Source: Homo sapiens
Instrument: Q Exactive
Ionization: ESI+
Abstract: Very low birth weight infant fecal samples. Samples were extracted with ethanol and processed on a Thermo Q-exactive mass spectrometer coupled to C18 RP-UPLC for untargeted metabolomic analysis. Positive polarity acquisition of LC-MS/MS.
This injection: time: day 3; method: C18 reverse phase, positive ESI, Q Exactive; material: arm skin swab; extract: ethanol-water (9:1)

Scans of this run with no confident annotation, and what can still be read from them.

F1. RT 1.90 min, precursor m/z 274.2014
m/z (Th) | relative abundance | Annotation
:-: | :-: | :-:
97.101 | 6 | C7H13+ loss of C7H15NO4
99.044 | 5 | C5H7O2+ loss of C9H21NO2
125.096 | 7 | C8H13O+ loss of C6H15NO3
153.091 | 6 | 
169.086 | 4 | 
211.133 | 8 | C12H19O3+ loss of C2H9NO
215.128 | 100 | C11H19O4+ loss of C3H9N
216.132 | 12 | 
239.128 | 5 | 
274.201 | 33 | C14H28NO4+ precursor
Annotation: Likely formula C14H28NO4 ([M]+, ion C14H28NO4+).
Candidates for C14H28NO4 [M]+, with the chance of each: 2-(8-carboxyoctanoyloxy)ethyl-trimethylazanium, C[N+](C)(C)CCOC(=O)CCCCCCCC(=O)O (in silico) 0.11 | something else 0.89

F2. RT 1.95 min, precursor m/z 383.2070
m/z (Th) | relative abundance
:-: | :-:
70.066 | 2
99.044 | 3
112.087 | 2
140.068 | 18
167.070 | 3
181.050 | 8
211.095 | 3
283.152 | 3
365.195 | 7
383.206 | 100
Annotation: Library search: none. No confident formula. Small ions: 70.066 C4H8N+.

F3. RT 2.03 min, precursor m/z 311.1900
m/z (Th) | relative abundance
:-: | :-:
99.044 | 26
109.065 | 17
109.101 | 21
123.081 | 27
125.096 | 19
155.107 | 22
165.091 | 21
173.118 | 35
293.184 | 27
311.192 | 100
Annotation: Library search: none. No confident formula. Small ions: 109.101 C8H13+.
